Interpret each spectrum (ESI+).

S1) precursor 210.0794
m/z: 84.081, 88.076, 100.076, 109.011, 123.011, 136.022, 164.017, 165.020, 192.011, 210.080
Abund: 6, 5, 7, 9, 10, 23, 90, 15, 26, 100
Ion formula C7H16NO4S+; adduct and structure open. Elutes at 66 s.

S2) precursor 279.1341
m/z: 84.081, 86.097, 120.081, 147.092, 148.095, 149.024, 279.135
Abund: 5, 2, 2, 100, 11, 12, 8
ann: C5H10N+ loss of C9H9NO4, -, -, C9H11N2+ loss of C5H8O4, -, C8H5O3+ loss of C6H14N2O, precursor
[M+H]+ of C14H18N2O4; best candidate, uncertain: alpha-ribazole, Cc1cc2ncn(C3OC(CO)C(O)C3O)c2cc1C. Likely class: Nucleoside and nucleotide analogues. Confidence 0.55. Elutes at 116 s.
Ranked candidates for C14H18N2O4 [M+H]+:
alpha-ribazole, Cc1cc2ncn(C3OC(CO)C(O)C3O)c2cc1C 0.55
something else 0.45

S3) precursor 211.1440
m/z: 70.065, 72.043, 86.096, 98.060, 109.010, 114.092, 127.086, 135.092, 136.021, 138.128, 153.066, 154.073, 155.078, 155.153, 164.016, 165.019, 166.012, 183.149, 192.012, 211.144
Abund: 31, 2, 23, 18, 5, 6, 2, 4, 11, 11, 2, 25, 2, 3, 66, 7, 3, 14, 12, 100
ann: C4H8N+ loss of C7H11NO2, -, C5H12N+ loss of C6H7NO2, C5H8NO+ loss of C6H11NO, -, C6H12NO+ loss of C5H7NO, -, C8H11N2+ loss of C3H8O2, -, C9H16N+ loss of C2H3NO2, -, C7H10N2O2+•, -, -, -, -, -, C10H19N2O+ loss of CO, -, precursor
Ion formula C11H19N2O2+; adduct and structure open. Likely class: Carboxylic acids and derivatives. Confidence 1.00. Elutes at 216 s.

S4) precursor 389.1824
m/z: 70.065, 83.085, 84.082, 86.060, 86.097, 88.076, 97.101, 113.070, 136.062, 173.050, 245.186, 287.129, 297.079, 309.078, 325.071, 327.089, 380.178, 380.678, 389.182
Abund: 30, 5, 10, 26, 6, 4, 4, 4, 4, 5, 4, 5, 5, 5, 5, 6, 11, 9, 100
Small ions: 136.062 C5H6N5+, 113.070 C5H9N2O+, 97.101 C7H13+, 86.097 C5H12N+, 86.060 C4H8NO+, 83.085 C6H11+, 70.065 C4H8N+. Commonly read as 86.097 (leucine or isoleucine immonium), 70.065 (proline immonium), though other structures fit. Formula: undetermined. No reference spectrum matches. Elutes at 224 s.

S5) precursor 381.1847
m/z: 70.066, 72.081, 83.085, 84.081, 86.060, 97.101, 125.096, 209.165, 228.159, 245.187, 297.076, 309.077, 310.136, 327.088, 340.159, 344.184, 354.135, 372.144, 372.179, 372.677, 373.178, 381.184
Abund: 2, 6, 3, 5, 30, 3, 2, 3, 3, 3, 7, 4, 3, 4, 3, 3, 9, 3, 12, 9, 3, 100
Small ions: 97.101 C7H13+, 86.060 C4H8NO+, 84.081 C5H10N+, 83.085 C6H11+, 72.081 C4H10N+. Commonly read as 84.081 (lysine or pipecolate immonium), though other structures fit. Formula: undetermined. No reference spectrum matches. Elutes at 231 s.

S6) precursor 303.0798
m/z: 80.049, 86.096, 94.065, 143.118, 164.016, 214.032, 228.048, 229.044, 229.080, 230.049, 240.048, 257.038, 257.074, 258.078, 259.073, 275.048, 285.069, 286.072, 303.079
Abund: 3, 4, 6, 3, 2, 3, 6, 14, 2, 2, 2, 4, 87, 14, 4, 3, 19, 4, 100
ann: -, -, C6H8N+, -, -, -, C13H10NOS+ loss of C2H5NO2, -, -, -, -, C13H9N2O2S+ loss of C2H6O, C14H13N2OS+ loss of CH2O2, -, -, -, C15H13N2O2S+ loss of H2O, -, precursor
Likely formula C15H14N2O3S ([M+H]+, ion C15H15N2O3S+). Confidence 0.82. Elutes at 248 s.

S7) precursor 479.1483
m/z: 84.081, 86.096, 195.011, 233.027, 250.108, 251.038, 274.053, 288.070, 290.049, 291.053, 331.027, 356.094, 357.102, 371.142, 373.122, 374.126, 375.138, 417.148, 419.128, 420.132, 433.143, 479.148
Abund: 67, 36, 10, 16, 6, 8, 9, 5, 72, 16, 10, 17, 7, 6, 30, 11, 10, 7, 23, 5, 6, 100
Neutral losses: C2H4O2 to 419.128. Tentative formulas, best first: C22H27N2O8S+ (score 0.87, explains 93%). If right, neutral C22H26N2O8S, [M+H]+. Under C22H27N2O8S+: main product ions: 433.143 C21H25N2O6S+, 419.128 C20H23N2O6S+, 417.148 C21H25N2O5S+, 375.138 C19H23N2O4S+, 373.122 C19H21N2O4S+, 371.142 C20H23N2O3S+, 356.094 C19H18NO4S+, 331.027 C16H11O6S+, 290.049 C14H12NO4S+, 288.070 C11H14NO8+, 274.053 C14H12NO3S+, 251.038 C12H11O4S+, 250.108 C13H16NO4+, 233.027 C12H9O3S+, 195.011 C9H7O3S+, 86.096 C5H12N+, 84.081 C5H10N+. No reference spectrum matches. Elutes at 277 s.

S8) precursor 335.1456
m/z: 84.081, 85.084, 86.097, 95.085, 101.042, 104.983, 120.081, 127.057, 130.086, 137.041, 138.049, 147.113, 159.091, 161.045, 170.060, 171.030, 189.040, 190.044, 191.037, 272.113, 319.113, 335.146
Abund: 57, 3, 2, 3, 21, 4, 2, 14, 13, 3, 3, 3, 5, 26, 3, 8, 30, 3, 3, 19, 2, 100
ann: C5H10N+, -, -, C7H11+, C5H9S+, C3H5S2+, C8H10N+, C7H11S+, C6H12NO2+, C8H9S+ loss of C6H18N2O3S, -, C6H15N2O2+ loss of C8H12OS2, C10H11N2+ loss of C4H16O3S2, C7H13S2+ loss of C7H14N2O3, C11H8NO+ loss of C3H19NO2S2, C8H11S2+ loss of C6H16N2O3, C8H13OS2+ loss of C6H14N2O2, -, -, C13H22NOS2+ loss of CH5NO2, -, precursor
[M+H]+ of C14H26N2O3S2; best candidate, uncertain: Lipoyllysine, NC(CCCCNC(=O)CCCCC1CCSS1)C(=O)O. Likely class: Dithiolanes. Confidence 0.56. Elutes at 294 s.
Ranked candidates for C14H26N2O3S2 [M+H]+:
Lipoyllysine, NC(CCCCNC(=O)CCCCC1CCSS1)C(=O)O 0.56
something else 0.44

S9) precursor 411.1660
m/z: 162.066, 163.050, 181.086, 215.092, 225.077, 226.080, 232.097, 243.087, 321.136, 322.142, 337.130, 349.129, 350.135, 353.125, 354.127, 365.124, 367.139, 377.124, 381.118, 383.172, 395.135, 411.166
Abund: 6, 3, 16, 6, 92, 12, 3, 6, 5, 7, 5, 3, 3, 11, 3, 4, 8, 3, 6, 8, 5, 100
Tentative formulas, best first: C21H23N4O5+ (score 0.78, explains 91%). If right, neutral C21H22N4O5, [M+H]+. Under C21H23N4O5+: assigned ions: 395.135 C20H19N4O5+, 383.172 C20H23N4O4+, 381.118 C19H17N4O5+, 367.139 C19H19N4O4+, 365.124 C19H17N4O4+, 353.125 C18H17N4O4+, 337.130 C18H17N4O3+, 243.087 C12H11N4O2+, 225.077 C12H9N4O+, 215.092 C11H11N4O+, 181.086 C10H13O3+, 162.066 C8H8N3O+. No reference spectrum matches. Elutes at 305 s.

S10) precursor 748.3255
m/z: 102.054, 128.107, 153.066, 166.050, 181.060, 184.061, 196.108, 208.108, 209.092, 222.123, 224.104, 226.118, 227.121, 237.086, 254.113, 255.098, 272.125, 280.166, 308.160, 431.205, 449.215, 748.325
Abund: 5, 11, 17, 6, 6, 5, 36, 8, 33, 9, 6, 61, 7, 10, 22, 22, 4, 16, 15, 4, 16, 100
Small ions: 153.066 C7H9N2O2+, 128.107 C7H14NO+, 102.054 C4H8NO2+. Formula: undetermined. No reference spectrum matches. Elutes at 305 s.

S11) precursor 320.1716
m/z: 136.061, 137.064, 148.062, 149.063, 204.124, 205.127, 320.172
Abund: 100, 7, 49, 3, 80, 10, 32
ann: C5H6N5+ loss of C10H16O3, -, C6H6N5+ loss of C9H16O3, -, C10H14N5+ loss of C5H8O3, -, precursor
Likely formula C15H21N5O3 ([M+H]+, ion C15H22N5O3+). Confidence 0.99. Elutes at 309 s.
Ranked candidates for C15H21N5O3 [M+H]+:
CC(C)=CCNc1ncnc2c1ncn2C1CC(O)C(CO)O1 0.30
5  -Deoxy-deoxyzeatin riboside, CC(C)=CCNc1ncnc2c1ncn2C1OC(C)C(O)C1O 0.04
something else 0.66

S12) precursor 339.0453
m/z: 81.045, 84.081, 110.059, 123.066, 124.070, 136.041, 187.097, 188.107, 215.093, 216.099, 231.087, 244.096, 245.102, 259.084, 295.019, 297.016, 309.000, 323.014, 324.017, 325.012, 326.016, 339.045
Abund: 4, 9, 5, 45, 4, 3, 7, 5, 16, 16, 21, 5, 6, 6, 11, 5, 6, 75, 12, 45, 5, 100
ann: C4H5N2+, C5H10N+, -, C5H7N4+ (piece *Cc1cnc(N)nc1N), -, -, C10H11N4+ loss of C3H5BrO2, C12H14NO+ loss of CH2BrN3O, C11H11N4O+ loss of C2H5BrO, -, C11H11N4O2+ loss of C2H5Br, -, C12H13N4O2+ loss of CH3Br, -, C11H12BrN4O+ loss of C2H4O, -, -, C12H12BrN4O2+ loss of CH4, -, -, -, precursor
Likely Brodimoprim, COc1cc(Cc2cnc(N)nc2N)cc(OC)c1Br (C13H15BrN4O2, [M+H]+). Likely class: Phenol ethers. Confidence 0.78. Elutes at 310 s.
Ranked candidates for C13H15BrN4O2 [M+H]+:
Brodimoprim, COc1cc(Cc2cnc(N)nc2N)cc(OC)c1Br 0.78
COc1cc(Cc2cnc(N)nc2N)cc(Br)c1OC 0.12
something else 0.10

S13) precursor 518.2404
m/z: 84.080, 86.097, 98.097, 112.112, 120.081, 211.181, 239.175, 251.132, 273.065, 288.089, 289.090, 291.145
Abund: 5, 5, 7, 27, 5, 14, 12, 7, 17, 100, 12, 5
Small ions: 112.112 C7H14N+, 98.097 C6H12N+. Formula: undetermined. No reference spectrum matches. Elutes at 343 s.

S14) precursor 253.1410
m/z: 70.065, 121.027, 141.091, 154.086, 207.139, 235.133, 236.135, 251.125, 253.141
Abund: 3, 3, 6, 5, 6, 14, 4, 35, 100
Ion formula C12H22NaO4+; adduct and structure open. This scan alone may not settle the call. Elutes at 348 s.

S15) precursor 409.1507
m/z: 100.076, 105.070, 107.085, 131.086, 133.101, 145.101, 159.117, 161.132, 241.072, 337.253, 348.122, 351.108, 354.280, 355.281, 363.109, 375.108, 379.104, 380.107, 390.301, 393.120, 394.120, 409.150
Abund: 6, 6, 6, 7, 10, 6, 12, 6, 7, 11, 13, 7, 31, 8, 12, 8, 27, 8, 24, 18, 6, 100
Likely formula C21H20N4O5 ([M+H]+, ion C21H21N4O5+). Elutes at 351 s.

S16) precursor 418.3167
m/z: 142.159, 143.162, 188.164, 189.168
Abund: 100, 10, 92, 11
Tentative formulas, best first: C22H44NO6+ (score 0.66, explains 76%). Under C22H44NO6+: main product ions: 188.164 C10H22NO2+, 142.159 C9H20N+. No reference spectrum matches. Elutes at 352 s.

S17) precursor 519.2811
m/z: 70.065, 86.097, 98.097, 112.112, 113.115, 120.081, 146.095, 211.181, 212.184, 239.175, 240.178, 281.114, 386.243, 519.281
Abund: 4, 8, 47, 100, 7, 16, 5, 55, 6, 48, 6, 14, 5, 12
ann: C4H8N+, C5H12N+, C6H12N+, C7H14N+, -, C8H10N+, C10H12N+, C12H23N2O+, -, C13H23N2O2+, -, C13H17N2O5+, C22H32N3O3+ loss of C4H7NO4, precursor
Best ion formula, uncertain: C26H39N4O7+. The call may need more than this one scan. Confidence 0.67. Elutes at 384 s.

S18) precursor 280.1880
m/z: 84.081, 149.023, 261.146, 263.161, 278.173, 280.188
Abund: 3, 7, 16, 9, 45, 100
Best ion formula, uncertain: C14H27NNaO3+. Elutes at 389 s.

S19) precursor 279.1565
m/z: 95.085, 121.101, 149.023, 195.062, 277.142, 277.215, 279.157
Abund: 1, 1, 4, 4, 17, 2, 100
Likely formula C14H24O4 ([M+Na]+, ion C14H24NaO4+). Elutes at 409 s.

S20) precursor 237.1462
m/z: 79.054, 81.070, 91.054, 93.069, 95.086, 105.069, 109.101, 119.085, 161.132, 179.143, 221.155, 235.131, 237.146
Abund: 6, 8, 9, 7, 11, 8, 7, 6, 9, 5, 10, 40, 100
ann: C6H7+ loss of C6H15NaO3, C6H9+ loss of C6H13NaO3, C7H7+ loss of C5H15NaO3, C7H9+ loss of C5H13NaO3, C7H11+ loss of C5H11NaO3, C8H9+ loss of C4H13NaO3, C8H13+ loss of C4H9NaO3, C9H11+ loss of C3H11NaO3, C12H17+ loss of H5NaO3, C12H19O+ loss of H3NaO2, -, -, precursor
Best ion formula, uncertain: C12H22NaO3+. The call may need more than this one scan. Confidence 0.69. Elutes at 411 s.

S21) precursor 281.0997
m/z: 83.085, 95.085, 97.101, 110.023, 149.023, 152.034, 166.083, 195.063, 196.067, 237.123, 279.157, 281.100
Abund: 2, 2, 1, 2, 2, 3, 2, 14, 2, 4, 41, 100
Likely formula C12H18O6 ([M+Na]+, ion C12H18NaO6+). Elutes at 421 s.

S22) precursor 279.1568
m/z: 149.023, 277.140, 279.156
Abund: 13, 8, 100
Ion formula C14H24NaO4+; adduct and structure open. This scan alone may not settle the call. Elutes at 428 s.

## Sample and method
Organism: Burkholderia cenocepacia
MS platform: impact II
Preparation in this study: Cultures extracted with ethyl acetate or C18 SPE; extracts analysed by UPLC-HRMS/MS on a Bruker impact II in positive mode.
Method: positive mode, impact II
Genotype: hmgA mutant (pyomelanin-producing)
Strain: K56-2
Medium: synthetic CF sputum medium (SCFM2)
Dataset: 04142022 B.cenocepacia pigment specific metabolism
